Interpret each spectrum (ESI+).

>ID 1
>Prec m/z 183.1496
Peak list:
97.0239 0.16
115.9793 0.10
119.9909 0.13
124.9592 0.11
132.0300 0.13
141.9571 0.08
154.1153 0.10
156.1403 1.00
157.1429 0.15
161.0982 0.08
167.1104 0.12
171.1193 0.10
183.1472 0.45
Ion formula C10H19N2O+; adduct and structure open. This scan alone may not settle the call. Much of the strong signal is not assigned to this ion. Observed at 3.0 min.

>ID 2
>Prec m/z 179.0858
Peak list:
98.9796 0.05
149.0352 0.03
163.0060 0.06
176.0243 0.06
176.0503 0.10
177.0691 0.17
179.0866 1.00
Tentative composition C14H11+. Observed at 3.1 min.

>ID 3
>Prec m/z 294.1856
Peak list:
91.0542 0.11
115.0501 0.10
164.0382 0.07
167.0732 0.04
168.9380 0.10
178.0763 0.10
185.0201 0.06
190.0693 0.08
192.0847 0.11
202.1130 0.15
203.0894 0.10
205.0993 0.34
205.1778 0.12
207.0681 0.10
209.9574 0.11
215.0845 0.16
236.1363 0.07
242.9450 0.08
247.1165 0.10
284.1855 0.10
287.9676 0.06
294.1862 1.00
Tentative composition C20H24NO+. This scan alone may not settle the call. Observed at 3.0 min.

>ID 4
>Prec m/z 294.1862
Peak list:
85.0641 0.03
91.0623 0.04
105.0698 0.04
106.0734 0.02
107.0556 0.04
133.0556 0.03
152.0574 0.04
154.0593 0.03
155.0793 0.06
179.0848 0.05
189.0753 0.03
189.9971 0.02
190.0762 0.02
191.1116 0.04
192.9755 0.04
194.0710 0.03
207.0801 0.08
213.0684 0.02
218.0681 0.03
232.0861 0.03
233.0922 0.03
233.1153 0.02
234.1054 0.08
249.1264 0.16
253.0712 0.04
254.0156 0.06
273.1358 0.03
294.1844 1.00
Tentative composition C20H24NO+. Observed at 2.9 min.

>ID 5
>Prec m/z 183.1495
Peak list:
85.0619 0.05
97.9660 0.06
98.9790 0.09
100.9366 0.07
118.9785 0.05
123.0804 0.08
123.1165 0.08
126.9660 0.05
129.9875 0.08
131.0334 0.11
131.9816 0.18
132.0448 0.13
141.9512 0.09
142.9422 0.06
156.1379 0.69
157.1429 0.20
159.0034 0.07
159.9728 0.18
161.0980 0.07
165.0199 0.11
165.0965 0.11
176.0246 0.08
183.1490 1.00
Tentative composition C10H19N2O+. Observed at 3.0 min.

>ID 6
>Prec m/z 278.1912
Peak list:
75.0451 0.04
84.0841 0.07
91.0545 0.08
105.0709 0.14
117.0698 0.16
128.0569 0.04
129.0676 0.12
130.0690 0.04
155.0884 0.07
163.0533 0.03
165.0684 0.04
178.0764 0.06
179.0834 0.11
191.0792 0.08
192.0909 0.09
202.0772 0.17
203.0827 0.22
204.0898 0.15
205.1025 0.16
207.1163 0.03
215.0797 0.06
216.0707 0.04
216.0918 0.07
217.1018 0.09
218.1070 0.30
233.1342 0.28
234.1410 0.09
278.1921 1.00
Ion formula C20H24N+; adduct and structure open. This scan alone may not settle the call. Observed at 3.2 min.

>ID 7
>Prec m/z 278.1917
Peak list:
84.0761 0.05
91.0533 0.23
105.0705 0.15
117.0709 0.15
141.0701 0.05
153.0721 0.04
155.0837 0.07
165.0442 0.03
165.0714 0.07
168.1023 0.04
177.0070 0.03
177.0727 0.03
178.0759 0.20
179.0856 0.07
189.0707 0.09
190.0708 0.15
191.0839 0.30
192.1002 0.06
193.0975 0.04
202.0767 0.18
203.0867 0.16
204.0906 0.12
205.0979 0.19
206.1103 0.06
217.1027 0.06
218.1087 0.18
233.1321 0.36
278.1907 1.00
Ion formula C20H24N+; adduct and structure open. Observed at 3.2 min.

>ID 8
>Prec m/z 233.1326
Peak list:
91.0540 0.36 [C7H7+]
92.0599 0.02
105.0679 0.13
106.0700 0.02
115.0468 0.02
117.0679 0.11
128.0592 0.06
129.0699 0.09 [C10H9+]
142.0786 0.02
155.0586 0.02
155.0833 0.09
174.0446 0.02
177.0663 0.02
178.0734 0.10
179.0848 0.07 [C14H11+]
189.0702 0.07 [C15H9+]
191.0868 0.23
192.0892 0.03
202.0760 0.09
203.0863 0.15 [C16H11+]
204.0934 0.11 [C16H12+•]
205.0628 0.02
205.1041 0.18
215.0858 0.07
217.1014 0.21 [C17H13+]
218.1073 0.27 [C17H14+•]
231.1149 0.03
233.1337 1.00 [C18H17+ precursor]
Ion formula C18H17+; adduct and structure open. This scan alone may not settle the call. Confidence 0.98. Observed at 3.1 min.

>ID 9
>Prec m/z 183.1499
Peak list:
83.0873 0.11
100.9389 0.08
125.0969 0.10 [C8H13O+]
137.0922 0.07
141.9574 0.14
156.1387 1.00 [C9H18NO+]
157.1430 0.11
158.9758 0.09
171.0327 0.11
183.1491 0.89 [C10H19N2O+ precursor]
C10H19N2O+; most likely C10H18N2O as [M+H]+. No structure assigned. This scan alone may not settle the call. Confidence 0.91. Observed at 2.9 min.

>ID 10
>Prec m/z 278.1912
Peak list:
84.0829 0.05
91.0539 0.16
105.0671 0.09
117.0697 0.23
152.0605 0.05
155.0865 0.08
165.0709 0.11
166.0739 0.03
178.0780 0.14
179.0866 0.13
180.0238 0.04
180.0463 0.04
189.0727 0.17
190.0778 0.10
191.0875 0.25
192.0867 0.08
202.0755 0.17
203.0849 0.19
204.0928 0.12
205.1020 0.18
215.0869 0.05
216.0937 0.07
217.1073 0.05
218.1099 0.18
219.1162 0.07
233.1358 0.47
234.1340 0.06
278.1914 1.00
Ion formula C20H24N+; adduct and structure open. This scan alone may not settle the call. Observed at 3.2 min.

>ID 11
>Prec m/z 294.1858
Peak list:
159.0050 0.03
167.0826 0.03
170.1001 0.03
178.0640 0.04
178.0874 0.03
184.1337 0.03
187.0602 0.03
191.0660 0.05
191.1006 0.03
195.0274 0.03
201.0900 0.04
214.0714 0.03
215.0864 0.04
216.0863 0.04
226.0772 0.03
235.0940 0.04
239.1626 0.04
247.0067 0.03
249.7444 0.03
266.7097 0.03
270.9647 0.03
273.1149 0.03
276.1757 1.00 [C20H22N+]
277.1410 0.04
277.1795 0.22
279.1629 0.03
292.0935 0.03
294.1852 0.36 [C20H24NO+ precursor]
Tentative composition C20H24NO+. Confidence 0.84. Observed at 2.9 min.
Ranked candidates for C20H23NO [M+H]+: Quifenadine, OC(c1ccccc1)(c1ccccc1)C1CN2CCC1CC2, p=0.10 | E-10-Hydroxyamitriptyline, CN(C)CCC=C1c2ccccc2CC(O)c2ccccc21, p=0.06 | none of these, p=0.84

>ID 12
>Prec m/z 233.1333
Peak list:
79.0519 0.02
91.0528 0.23
105.0693 0.08 [C8H9+]
117.0693 0.09 [C9H9+]
118.0708 0.03
128.0623 0.04 [C10H8+•]
129.0723 0.03
152.0639 0.02
155.0841 0.04
165.0698 0.03 [C13H9+]
178.0783 0.02
179.0857 0.03 [C14H11+]
189.0695 0.03 [C15H9+]
190.0833 0.03
191.0852 0.18 [C15H11+]
192.0890 0.05
201.0654 0.02
202.0774 0.18
203.0857 0.16 [C16H11+]
204.0940 0.13 [C16H12+•]
205.1004 0.10 [C16H13+]
215.0857 0.06
216.0949 0.02
216.1143 0.02
217.1006 0.11 [C17H13+]
218.1085 0.15 [C17H14+•]
219.1127 0.02
233.1333 1.00 [C18H17+ precursor]
Ion formula C18H17+; adduct and structure open. Confidence 1.00. Observed at 3.1 min.

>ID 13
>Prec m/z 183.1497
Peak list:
85.0616 0.08
100.9801 0.07
106.9388 0.09
119.9594 0.07
124.0432 0.12
124.0843 0.06
131.9768 0.06
134.0153 0.07
138.9954 0.06
150.0091 0.06
156.1373 1.00 [C9H18NO+]
157.1343 0.08 [C8H17N2O+]
159.9692 0.05
183.1498 0.24 [C10H19N2O+ precursor]
C10H19N2O+; most likely C10H18N2O as [M+H]+. No structure assigned. This scan alone may not settle the call. Confidence 0.92. Observed at 3.0 min.

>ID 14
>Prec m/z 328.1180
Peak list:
127.0531 0.02
130.0651 0.02
155.0562 0.03
155.0743 0.03
156.0816 0.08 [C11H10N+]
168.0794 0.07 [C12H10N+]
169.0793 0.02
170.0969 0.14 [C12H12N+]
182.1016 0.03
198.0925 0.28 [C13H12NO+]
199.0982 0.04
210.0902 0.03
226.0904 0.03
240.0675 0.05
254.0657 0.03
256.0986 0.03
258.0791 0.04
282.0768 1.00 [C16H12NO4+]
283.0805 0.19
300.0871 0.53 [C16H14NO5+]
301.0955 0.10
302.0904 0.06
328.1183 0.04 [C18H18NO5+ precursor]
C18H18NO5+; most likely C18H17NO5 as [M+H]+. No structure assigned. Confidence 0.90. Observed at 3.2 min.

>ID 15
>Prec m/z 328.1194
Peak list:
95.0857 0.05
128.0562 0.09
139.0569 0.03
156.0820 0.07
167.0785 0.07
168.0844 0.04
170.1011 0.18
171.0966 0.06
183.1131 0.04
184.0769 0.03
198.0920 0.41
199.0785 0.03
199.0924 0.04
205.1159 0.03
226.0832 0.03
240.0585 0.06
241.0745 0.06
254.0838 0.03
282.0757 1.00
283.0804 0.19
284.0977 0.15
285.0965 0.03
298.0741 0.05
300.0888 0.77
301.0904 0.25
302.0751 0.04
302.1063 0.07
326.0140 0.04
Mass differences fit C2H4 to 300.0888, C2H6O to 282.0757. Observed at 3.1 min.

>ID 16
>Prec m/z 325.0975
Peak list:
92.0504 0.14 [C6H6N+]
108.0458 0.34
113.0540 0.10
125.0251 0.10
140.0402 0.06 [C6H8N2S+•]
142.0563 0.17
154.0637 0.07 [C3H12N3O2S+]
156.0115 0.31 [C6H6NO2S+]
170.0981 0.11
213.9931 0.09
232.0351 0.07 [C10H6N3O4+]
243.0492 0.12
244.0702 0.05 [C12H10N3O3+]
259.0993 0.04
260.1177 0.07
297.0733 0.09
298.0659 0.06
323.1332 0.10
325.0971 1.00 [C13H17N4O4S+ precursor]
C13H17N4O4S+; most likely C13H16N4O4S as [M+H]+. No structure assigned. This scan alone may not settle the call. Confidence 0.89. Observed at 3.0 min.

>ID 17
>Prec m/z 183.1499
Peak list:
88.9329 0.07
91.0508 0.08
98.9737 0.10
101.9475 0.22
124.0354 0.12
127.1042 0.09
131.9641 0.12
137.9722 0.09
139.1557 0.08
141.9526 0.08
153.9763 0.11
156.1376 1.00 [C9H18NO+]
158.1473 0.14
162.0061 0.09
167.1040 0.11
183.1488 0.41 [C10H19N2O+ precursor]
C10H19N2O+; most likely C10H18N2O as [M+H]+. No structure assigned. This scan alone may not settle the call. Confidence 0.91. Observed at 2.9 min.

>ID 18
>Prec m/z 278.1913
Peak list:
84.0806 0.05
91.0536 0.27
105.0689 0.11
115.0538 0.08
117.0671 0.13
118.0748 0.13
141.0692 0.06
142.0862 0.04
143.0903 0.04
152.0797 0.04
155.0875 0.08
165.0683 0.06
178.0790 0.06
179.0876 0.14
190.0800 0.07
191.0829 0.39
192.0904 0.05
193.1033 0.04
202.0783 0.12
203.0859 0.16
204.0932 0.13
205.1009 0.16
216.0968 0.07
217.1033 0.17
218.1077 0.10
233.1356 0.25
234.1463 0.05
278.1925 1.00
Low-mass fragments fit 141.0692 C11H9+, 115.0538 C9H7+, 91.0536 C7H7+, 84.0806 C5H10N+. Observed at 3.2 min.

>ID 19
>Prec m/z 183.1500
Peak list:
85.0649 0.21 [C5H9O+]
89.9394 0.07
93.0734 0.09
109.0976 0.08
113.9620 0.07
123.0795 0.08 [C8H11O+]
124.0285 0.08
130.9815 0.09
141.9550 0.13
146.9723 0.06
156.1388 1.00 [C9H18NO+]
159.9669 0.10
161.0959 0.09
165.0892 0.08
183.1501 0.42 [C10H19N2O+ precursor]
C10H19N2O+; most likely C10H18N2O as [M+H]+. No structure assigned. Confidence 0.90. Observed at 3.0 min.
Ranked candidates for C10H18N2O [M+H]+: 2-methyl-2-(oxolan-2-ylmethylamino)butanenitrile, CCC(C)(C#N)NCC1CCCO1, p=0.04 | 2-(oxolan-2-ylmethylamino)pentanenitrile, CCCC(C#N)NCC1CCCO1, p=0.03 | CN(CC1CCCO1)C(C)(C)C#N, p=0.03 | none of these, p=0.90
